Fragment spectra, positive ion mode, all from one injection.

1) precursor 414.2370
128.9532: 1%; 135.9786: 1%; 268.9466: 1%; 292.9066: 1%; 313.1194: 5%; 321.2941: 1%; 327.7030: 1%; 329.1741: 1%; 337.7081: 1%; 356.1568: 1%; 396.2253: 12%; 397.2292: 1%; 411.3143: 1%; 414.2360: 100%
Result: C21H33N3NaO4+; most likely C21H33N3O4 as [M+Na]+. No structure assigned. Class: Benzene and substituted derivatives. This ion alone may not settle the call. Estimated probability 0.84. RT = 636 s.
Peaks:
- 414.2360 C21H33N3NaO4+ (precursor)
- 396.2253 C21H31N3NaO3+ (loss of H2O)
- 356.1568 C17H23N3NaO4+ (loss of C4H10)
- 329.1741 C20H25O4+ (loss of CH8N3Na)

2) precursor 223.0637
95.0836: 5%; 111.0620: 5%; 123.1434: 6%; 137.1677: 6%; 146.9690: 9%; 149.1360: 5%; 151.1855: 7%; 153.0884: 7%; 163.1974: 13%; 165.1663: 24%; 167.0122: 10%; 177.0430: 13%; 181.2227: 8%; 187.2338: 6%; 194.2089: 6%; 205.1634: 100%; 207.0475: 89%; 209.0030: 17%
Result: Reads as siloxane background ion. A better scan would help confirm this. Estimated probability 0.93. RT = 638 s

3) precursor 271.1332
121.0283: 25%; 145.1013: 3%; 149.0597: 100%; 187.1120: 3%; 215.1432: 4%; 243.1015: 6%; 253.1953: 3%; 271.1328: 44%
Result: [M+H]+ of C17H18O3, probably bis(4-ethoxyphenyl)methanone, CCOc1ccc(C(=O)c2ccc(OCC)cc2)cc1. Class: Benzene and substituted derivatives. Estimated probability 0.74. RT = 645 s.
Structure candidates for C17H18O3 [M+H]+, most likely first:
- 74% bis(4-ethoxyphenyl)methanone, CCOc1ccc(C(=O)c2ccc(OCC)cc2)cc1
- 3% bis(3-ethyl-4-hydroxyphenyl)methanone, CCc1cc(C(=O)c2ccc(O)c(CC)c2)ccc1O
- 23% other
Peaks:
- 271.1328 C17H19O3+ (precursor)
- 243.1015 C15H15O3+ (loss of C2H4)
- 215.1432 C15H19O+ (loss of C2O2)
- 149.0597 C9H9O2+ (*C(=O)c1ccc(OCC)cc1)
- 121.0283 C7H5O2+ (loss of C10H14O)

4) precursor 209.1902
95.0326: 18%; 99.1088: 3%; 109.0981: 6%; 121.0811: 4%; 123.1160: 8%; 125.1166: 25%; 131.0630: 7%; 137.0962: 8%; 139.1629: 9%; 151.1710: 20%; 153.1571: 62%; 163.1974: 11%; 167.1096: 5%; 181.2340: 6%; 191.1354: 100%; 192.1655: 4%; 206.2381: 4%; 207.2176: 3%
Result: Composition C14H25O+; not identified further. A better scan would help confirm this. Much of the strong signal is not assigned to this ion. RT = 651 s

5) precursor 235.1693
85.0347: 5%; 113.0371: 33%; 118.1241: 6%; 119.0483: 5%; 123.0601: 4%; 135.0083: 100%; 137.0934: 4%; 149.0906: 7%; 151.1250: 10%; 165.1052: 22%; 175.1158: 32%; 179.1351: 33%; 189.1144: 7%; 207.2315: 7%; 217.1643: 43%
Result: Composition C15H23O2+; not identified further. A better scan would help confirm this. Much of the strong signal is not assigned to this ion. RT = 663 s

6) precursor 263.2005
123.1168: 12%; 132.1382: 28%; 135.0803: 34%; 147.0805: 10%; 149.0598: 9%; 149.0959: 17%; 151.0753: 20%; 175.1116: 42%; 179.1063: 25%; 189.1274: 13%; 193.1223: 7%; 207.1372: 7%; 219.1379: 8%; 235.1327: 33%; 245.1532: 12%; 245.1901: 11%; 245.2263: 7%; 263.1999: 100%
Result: Ion formula probably C17H27O2+. Estimated probability 0.89. RT = 663 s.
Peaks:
- 263.1999 C17H27O2+ (precursor)
- 245.1901 C17H25O+ (loss of H2O)
- 219.1379 C14H19O2+ (loss of C3H8)
- 207.1372 C13H19O2+ (loss of C4H8)
- 193.1223 C12H17O2+ (loss of C5H10)
- 189.1274 C13H17O+ (loss of C4H10O)
- 179.1063 C11H15O2+ (loss of C6H12)
- 175.1116 C12H15O+ (loss of C5H12O)
- 151.0753 C9H11O2+ (loss of C8H16)
- 149.0959 C10H13O+ (loss of C7H14O)
- 149.0598 C9H9O2+ (loss of C8H18)
- 147.0805 C10H11O+ (loss of C7H16O)
- 135.0803 C9H11O+ (loss of C8H16O)
- 123.1168 C9H15+ (loss of C8H12O2)

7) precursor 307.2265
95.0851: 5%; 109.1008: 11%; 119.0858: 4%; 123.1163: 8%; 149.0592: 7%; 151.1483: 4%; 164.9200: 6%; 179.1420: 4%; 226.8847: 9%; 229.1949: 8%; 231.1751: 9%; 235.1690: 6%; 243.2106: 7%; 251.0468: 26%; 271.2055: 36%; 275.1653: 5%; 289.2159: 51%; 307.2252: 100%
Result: Tentatively Oxandrolone, CC12COC(=O)CC1CCC1C2CCC2(C)C1CCC2(C)O (C19H30O3, [M+H]+). Estimated probability 0.63. RT = 664 s.
Structure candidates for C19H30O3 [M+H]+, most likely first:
- 63% Oxandrolone, CC12COC(=O)CC1CCC1C2CCC2(C)C1CCC2(C)O
- 37% other
Peaks:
- 307.2252 C19H31O3+ (precursor)
- 289.2159 C19H29O2+ (loss of H2O)
- 271.2055 C19H27O+ (loss of 2 H2O)
- 243.2106 C18H27+ (loss of CH2O2 + H2O)
- 235.1690 C15H23O2+ (loss of C4H8O)
- 231.1751 C16H23O+ (loss of C3H8O2)
- 229.1949 C17H25+ (loss of C2H6O3)
- 179.1420 C12H19O+ (loss of C7H12O2)
- 151.1483 C11H19+ (loss of C8H12O3)
- 149.0592 C9H9O2+ (loss of C10H22O)
- 123.1163 C9H15+ (loss of C10H16O3)
- 119.0858 C9H11+ (loss of C10H20O3)
- 109.1008 C8H13+ (loss of C11H18O3)
- 95.0851 C7H11+

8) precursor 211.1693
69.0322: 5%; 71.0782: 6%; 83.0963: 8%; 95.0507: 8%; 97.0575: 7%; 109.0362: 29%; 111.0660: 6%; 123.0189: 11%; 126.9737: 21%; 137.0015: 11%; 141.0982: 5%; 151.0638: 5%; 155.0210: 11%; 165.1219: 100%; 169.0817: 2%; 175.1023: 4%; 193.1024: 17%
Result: Composition C13H23O2+; not identified further. A better scan would help confirm this. Much of the strong signal is not assigned to this ion. RT = 667 s

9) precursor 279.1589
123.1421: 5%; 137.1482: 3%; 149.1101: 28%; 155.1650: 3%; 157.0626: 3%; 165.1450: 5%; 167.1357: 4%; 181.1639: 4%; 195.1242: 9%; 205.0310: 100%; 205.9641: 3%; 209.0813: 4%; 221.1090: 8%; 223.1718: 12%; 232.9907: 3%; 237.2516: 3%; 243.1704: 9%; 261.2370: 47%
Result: Composition C16H23O4+; not identified further. A better scan would help confirm this. Much of the strong signal is not assigned to this ion. RT = 671 s

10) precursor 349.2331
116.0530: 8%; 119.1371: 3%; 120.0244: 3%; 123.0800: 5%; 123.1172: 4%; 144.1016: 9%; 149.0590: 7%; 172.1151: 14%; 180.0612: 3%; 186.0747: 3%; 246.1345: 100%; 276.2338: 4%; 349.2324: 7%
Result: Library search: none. Formula candidates: C16H33N2O6+, score 0.37. RT = 672 s

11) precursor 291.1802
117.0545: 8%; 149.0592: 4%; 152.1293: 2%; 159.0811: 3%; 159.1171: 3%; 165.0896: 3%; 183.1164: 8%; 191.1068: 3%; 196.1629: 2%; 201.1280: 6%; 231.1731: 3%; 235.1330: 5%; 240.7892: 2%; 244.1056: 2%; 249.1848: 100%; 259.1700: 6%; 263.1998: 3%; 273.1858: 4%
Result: Ion formula probably C14H27O6+. This ion alone may not settle the call. RT = 675 s

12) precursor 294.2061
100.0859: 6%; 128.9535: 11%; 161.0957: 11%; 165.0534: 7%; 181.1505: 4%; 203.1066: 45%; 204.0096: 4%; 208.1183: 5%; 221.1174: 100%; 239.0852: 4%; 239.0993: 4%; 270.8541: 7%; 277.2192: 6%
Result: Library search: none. Formula candidates: C17H28NO3+, score 0.16. RT = 676 s

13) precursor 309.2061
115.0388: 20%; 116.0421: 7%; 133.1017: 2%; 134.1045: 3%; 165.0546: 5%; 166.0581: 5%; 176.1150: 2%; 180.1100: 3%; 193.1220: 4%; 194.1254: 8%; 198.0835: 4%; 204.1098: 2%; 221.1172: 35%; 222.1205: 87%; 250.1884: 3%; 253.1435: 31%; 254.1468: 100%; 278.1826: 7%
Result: Composition C18H29O4+; not identified further. A better scan would help confirm this. Much of the strong signal is not assigned to this ion. RT = 681 s

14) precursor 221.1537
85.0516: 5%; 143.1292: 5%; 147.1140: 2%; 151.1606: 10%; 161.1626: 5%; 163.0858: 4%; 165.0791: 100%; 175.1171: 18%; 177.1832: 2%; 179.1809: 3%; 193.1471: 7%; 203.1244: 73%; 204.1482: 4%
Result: Composition C14H21O2+; not identified further. A better scan would help confirm this. Much of the strong signal is not assigned to this ion. RT = 685 s

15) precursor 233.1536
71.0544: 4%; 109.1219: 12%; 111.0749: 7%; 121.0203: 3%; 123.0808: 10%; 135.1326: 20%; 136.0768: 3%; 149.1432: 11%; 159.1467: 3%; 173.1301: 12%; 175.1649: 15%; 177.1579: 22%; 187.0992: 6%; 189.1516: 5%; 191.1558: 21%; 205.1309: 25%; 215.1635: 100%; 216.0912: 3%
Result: Composition C15H21O2+; not identified further. A better scan would help confirm this. Much of the strong signal is not assigned to this ion. RT = 690 s

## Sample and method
Source: Homo sapiens
MS platform: LTQ Orbitrap Velos
Study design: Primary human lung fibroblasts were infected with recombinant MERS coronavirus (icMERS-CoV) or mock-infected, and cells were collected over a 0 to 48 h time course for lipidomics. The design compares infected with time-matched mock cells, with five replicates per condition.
Material: primary lung fibroblasts
Method: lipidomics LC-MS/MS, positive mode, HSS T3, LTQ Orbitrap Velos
Time: 36 h
Treatment: mock infection (no virus)
Study: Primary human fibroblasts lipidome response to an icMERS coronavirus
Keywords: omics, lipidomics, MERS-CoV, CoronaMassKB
